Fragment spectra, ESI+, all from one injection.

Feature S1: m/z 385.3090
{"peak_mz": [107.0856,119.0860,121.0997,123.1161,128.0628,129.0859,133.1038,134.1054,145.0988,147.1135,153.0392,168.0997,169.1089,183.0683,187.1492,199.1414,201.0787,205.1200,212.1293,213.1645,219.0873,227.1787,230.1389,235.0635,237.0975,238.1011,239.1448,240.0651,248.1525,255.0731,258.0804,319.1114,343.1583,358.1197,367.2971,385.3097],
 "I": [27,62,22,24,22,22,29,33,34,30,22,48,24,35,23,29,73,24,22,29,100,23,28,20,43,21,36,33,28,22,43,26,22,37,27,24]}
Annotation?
Ion formula C26H41O2+; adduct and structure open. This scan alone may not settle the call. Much of the strong signal is not assigned to this ion. Eluted at 416 s.

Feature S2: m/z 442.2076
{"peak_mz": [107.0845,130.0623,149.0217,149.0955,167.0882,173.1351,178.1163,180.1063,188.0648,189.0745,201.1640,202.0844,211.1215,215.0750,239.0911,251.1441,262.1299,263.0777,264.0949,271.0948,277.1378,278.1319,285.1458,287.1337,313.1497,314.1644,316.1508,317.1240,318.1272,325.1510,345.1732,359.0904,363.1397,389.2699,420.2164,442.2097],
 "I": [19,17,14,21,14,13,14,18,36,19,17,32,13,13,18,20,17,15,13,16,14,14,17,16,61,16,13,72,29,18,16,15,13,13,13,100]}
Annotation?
Ion formula probably C25H29N3NaO3+. This scan alone may not settle the call. (p = 0.72). Eluted at 418 s.
Annotated peaks: 107.0845: C8H11+ | 149.0955: C10H13O+ | 178.1163: C6H16N3O3+ | 201.1640: C15H21+ | 251.1441: C18H19O+ | 287.1337: C14H20N2NaO3+ | 442.2097: C25H29N3NaO3+ precursor

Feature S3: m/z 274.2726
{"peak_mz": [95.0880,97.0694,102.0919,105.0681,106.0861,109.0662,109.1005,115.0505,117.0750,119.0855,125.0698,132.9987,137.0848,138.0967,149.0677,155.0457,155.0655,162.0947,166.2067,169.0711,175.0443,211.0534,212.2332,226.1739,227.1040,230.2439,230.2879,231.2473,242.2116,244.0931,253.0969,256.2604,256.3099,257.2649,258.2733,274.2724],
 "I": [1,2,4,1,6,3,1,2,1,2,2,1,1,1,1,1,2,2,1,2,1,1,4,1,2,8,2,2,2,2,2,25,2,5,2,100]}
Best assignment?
Ion formula probably C16H36NO2+. (p = 0.84). Eluted at 420 s.
Possible structures (probability): Lauryldiethanolamine, CCCCCCCCCCCCN(CCO)CCO as [M+H]+ (10%) | Palmitic acid, CCCCCCCCCCCCCCCC(=O)O as [M+NH4]+ (4%) | something else (86%)
Annotated peaks: 102.0919: C5H12NO+ | 106.0861: C4H12NO2+ | 109.1005: C8H13+ | 256.2604: C16H34NO+ (loss of H2O) | 274.2724: C16H36NO2+ precursor

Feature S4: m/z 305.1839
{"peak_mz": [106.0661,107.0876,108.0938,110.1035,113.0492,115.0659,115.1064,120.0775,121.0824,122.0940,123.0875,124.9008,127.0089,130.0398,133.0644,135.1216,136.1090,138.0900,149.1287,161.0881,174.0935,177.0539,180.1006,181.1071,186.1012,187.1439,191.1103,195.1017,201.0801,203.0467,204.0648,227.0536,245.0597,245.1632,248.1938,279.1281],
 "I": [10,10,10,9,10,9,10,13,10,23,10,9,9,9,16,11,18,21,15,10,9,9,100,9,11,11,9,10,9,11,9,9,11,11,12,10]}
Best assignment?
Ion C17H25N2O3+, likely [M+H]+ of C17H24N2O3; structure open. This scan alone may not settle the call. (p = 0.87). Eluted at 424 s.
Annotated peaks: 106.0661: C7H8N+ | 122.0940: C8H12N+ | 133.0644: C9H9O+ | 138.0900: C8H12NO+ | 149.1287: C6H17N2O2+ | 177.0539: C10H9O3+ | 187.1439: C9H19N2O2+ | 195.1017: C11H15O3+ | 204.0648: C11H10NO3+ | 245.1632: C15H21N2O+ (loss of C2H4O2)

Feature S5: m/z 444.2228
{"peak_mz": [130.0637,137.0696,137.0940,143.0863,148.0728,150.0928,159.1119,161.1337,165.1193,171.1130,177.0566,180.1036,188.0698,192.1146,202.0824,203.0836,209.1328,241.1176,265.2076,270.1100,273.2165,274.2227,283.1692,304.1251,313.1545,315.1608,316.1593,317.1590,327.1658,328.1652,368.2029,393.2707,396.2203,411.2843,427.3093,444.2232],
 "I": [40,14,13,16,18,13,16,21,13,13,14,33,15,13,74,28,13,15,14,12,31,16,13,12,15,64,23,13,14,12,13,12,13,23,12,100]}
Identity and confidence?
Ion C25H31N3NaO3+, likely [M+Na]+ of C25H31N3O3; structure open. This ion alone may not settle the call. (p = 0.80). Eluted at 425 s.
Annotated peaks: 143.0863: C11H11+ | 188.0698: C11H10NO2+ | 202.0824: C10H13NNaO2+ | 209.1328: C16H17+ | 241.1176: C14H18NaO2+ | 283.1692: C19H23O2+ | 316.1593: C15H23N3NaO3+ | 317.1590: C19H22N2NaO+ | 444.2232: C25H31N3NaO3+ precursor

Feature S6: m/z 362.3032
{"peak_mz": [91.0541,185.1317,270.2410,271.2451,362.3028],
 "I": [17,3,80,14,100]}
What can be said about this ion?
Ion formula C23H40NO2+; adduct and structure open. This scan alone may not settle the call. (p = 0.95). Eluted at 425 s.
Annotated peaks: 91.0541: C7H7+ | 270.2410: C16H32NO2+ (loss of C7H8) | 362.3028: C23H40NO2+ precursor

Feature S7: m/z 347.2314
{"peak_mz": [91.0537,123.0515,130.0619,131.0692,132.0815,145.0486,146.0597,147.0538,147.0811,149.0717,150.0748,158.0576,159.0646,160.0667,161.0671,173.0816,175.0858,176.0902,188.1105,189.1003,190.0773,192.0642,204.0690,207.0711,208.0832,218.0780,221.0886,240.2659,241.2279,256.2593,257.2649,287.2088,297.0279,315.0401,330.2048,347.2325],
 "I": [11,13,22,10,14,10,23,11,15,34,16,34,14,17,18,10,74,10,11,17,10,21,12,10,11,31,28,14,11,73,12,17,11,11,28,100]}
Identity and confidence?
Ion C20H31N2O3+, likely [M+H]+ of C20H30N2O3; structure open. This scan alone may not settle the call. (p = 0.83). Eluted at 426 s.
Annotated peaks: 91.0537: C7H7+ | 131.0692: C6H11O3+ | 132.0815: C9H10N+ | 146.0597: C9H8NO+ | 147.0538: C8H7N2O+ | 147.0811: C10H11O+ | 149.0717: C8H9N2O+ | 158.0576: C10H8NO+ | 175.0858: C10H11N2O+ | 189.1003: C11H13N2O+ | 192.0642: C10H10NO3+ | 218.0780: C12H12NO3+ | 221.0886: C11H13N2O3+ | 287.2088: C18H27N2O+ (loss of C2H4O2) | 330.2048: C20H28NO3+ (loss of NH3) | 347.2325: C20H31N2O3+ precursor

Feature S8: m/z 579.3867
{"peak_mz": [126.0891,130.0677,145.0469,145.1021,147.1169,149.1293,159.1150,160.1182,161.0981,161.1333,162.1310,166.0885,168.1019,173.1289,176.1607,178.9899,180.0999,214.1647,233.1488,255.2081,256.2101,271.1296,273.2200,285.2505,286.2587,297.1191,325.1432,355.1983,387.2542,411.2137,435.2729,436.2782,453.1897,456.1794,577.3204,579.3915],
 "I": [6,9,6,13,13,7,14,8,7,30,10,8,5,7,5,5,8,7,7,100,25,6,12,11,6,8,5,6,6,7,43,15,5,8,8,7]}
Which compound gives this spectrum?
[M+H]+ of C33H54O8; probably Timosaponin a1, CC1CCC2(OC1)OC1CC3C4CCC5CC(OC6OC(CO)C(O)C(O)C6O)CCC5(C)C4CCC3(C)C1C2C or a near isomer. (p = 0.90). Eluted at 430 s.
Possible structures for C33H54O8 [M+H]+ (probability): Timosaponin a1, CC1CCC2(OC1)OC1CC3C4CCC5CC(OC6OC(CO)C(O)C(O)C6O)CCC5(C)C4CCC3(C)C1C2C (14%) | CC1CCC2(OC1)OC1CC3C4CCC5CC(OC(O)C(O)=C(O)C(O)CCO)CCC5(C)C4CCC3(C)C1C2C (4%) | something else (82%)
Annotated peaks: 145.0469: C6H9O4+ | 145.1021: C11H13+ | 147.1169: C11H15+ | 159.1150: C12H15+ | 161.1333: C12H17+ | 255.2081: C19H27+ | 271.1296: C17H19O3+ | 273.2200: C19H29O+ | 387.2542: C24H35O4+ | 435.2729: C25H39O6+ | 579.3915: C33H55O8+ precursor

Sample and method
The study covers: Homo sapiens, Rattus norvegicus
MS platform: maXis
Preparation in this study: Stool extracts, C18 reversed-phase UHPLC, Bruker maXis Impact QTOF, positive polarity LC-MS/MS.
Material: stool
Method: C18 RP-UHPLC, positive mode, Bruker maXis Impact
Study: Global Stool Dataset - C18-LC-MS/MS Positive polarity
